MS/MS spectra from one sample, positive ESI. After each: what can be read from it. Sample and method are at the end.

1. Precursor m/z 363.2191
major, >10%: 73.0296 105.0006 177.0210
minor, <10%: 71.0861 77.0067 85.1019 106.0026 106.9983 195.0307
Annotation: Best ion formula, uncertain: C18H35O5S+. This ion alone may not settle the call. Confidence 0.65. Eluted at 7.0 min.

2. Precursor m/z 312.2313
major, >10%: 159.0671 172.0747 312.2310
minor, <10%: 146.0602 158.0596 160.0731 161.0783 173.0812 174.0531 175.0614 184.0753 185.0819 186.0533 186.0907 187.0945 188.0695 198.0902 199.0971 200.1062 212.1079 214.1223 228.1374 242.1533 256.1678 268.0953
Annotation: Fragment formulas: 214.1223 C14H16NO+, 200.1062 C13H14NO+, 198.0902 C13H12NO+, 186.0907 C12H12NO+, 172.0747 C11H10NO+, 158.0596 C10H8NO+. Likely formula C21H29NO ([M+H]+, ion C21H30NO+). Confidence 0.75. Eluted at 7.1 min.
Candidates for C21H29NO [M+H]+, with the chance of each: CCCCCCCCC=CCCc1cc(=O)c2ccccc2[nH]1 (in silico) 8%; 2-(3'-(2'-hexylcyclopropyl)propyl)-4-hydroxyquinoline, CCCCCCC1CC1CCCc1cc(=O)c2ccccc2[nH]1 8%; other 84%

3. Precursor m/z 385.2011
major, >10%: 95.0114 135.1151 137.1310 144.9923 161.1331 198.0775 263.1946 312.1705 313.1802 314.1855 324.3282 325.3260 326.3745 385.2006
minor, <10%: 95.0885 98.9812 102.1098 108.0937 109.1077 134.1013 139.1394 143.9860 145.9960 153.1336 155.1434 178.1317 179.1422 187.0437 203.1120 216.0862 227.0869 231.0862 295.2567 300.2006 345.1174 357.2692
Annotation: Best ion formula, uncertain: C18H34NaO5S+. A better scan would help confirm this. Confidence 0.67. Eluted at 7.0 min.

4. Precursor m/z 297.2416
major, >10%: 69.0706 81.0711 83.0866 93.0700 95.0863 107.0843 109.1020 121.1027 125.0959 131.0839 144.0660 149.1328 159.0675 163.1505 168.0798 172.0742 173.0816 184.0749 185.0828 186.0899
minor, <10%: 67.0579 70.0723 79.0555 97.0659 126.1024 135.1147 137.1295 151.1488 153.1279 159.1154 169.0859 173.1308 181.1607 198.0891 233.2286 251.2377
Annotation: Fragments with one fitting formula: 109.1020 C8H13+, 95.0863 C7H11+, 93.0700 C7H9+. Eluted at 7.3 min.

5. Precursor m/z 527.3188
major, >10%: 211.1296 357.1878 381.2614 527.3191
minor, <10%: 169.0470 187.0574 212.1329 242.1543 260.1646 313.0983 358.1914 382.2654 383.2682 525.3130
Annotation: Neutral losses: C6H10O4 to 381.2614. [M+Na]+ of C26H48O9; probably Rha-C10-C10, CCCCCCCC(CC(=O)O)OC(=O)CC(CCCCCCC)OC1OC(C)C(O)C(O)C1O or a near isomer. Class: Fatty Acyls. Confidence 0.81. Eluted at 7.3 min.
Candidates for C26H48O9 [M+Na]+, with the chance of each: Rha-C10-C10, CCCCCCCC(CC(=O)O)OC(=O)CC(CCCCCCC)OC1OC(C)C(O)C(O)C1O 81%; other 19%

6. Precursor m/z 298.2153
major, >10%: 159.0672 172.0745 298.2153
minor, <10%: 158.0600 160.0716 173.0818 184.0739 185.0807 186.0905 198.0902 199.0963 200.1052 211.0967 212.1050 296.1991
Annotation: Main product ions: 198.0902 C13H12NO+, 186.0905 C12H12NO+, 184.0739 C12H10NO+, 172.0745 C11H10NO+. [M+H]+ of C20H27NO; a weak lead is CCCCCCCCC=CCc1cc(=O)c2ccccc2[nH]1 or something close to it. Confidence 0.52. Eluted at 7.0 min.
Candidates for C20H27NO [M+H]+, with the chance of each: CCCCCCCCC=CCc1cc(=O)c2ccccc2[nH]1 52%; 2-[(E)-dec-1-enyl]-1-methylquinolin-4-one, CCCCCCCCC=Cc1cc(=O)c2ccccc2n1C 6%; 2-octyl-1-prop-1-enylquinolin-4-one, CC=Cn1c(CCCCCCCC)cc(=O)c2ccccc21 4%; other 38%

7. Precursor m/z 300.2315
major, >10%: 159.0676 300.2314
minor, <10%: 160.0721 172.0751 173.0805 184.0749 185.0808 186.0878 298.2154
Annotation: [M+H]+ of C20H29NO; a weak lead is 2-Undecyl-4(1H)-quinolinone, CCCCCCCCCCCc1cc(=O)c2ccccc2[nH]1 or something close to it. Class: Quinolines and derivatives. Confidence 0.68. Eluted at 7.2 min.
Candidates for C20H29NO [M+H]+, with the chance of each: 2-Undecyl-4(1H)-quinolinone, CCCCCCCCCCCc1cc(=O)c2ccccc2[nH]1 68%; other 32%

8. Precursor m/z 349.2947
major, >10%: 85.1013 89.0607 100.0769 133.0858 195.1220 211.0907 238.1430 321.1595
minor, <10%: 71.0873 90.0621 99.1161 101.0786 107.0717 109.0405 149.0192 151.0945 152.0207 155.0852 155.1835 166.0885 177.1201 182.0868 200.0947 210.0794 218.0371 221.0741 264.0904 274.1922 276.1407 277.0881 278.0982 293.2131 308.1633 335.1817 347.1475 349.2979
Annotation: Likely formula C19H40O5 ([M+H]+, ion C19H41O5+). A better scan would help confirm this. Confidence 0.73. Eluted at 7.2 min.

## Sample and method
Species: Pseudomonas aeruginosa
Mass spectrometer: impact
Medium: SCFM3 artificial sputum medium
Porcine gastric mucin % w/v: 0.5
Setting: static 24-well plate, 37 C
Time: 72 h
Strain: PAO1
Data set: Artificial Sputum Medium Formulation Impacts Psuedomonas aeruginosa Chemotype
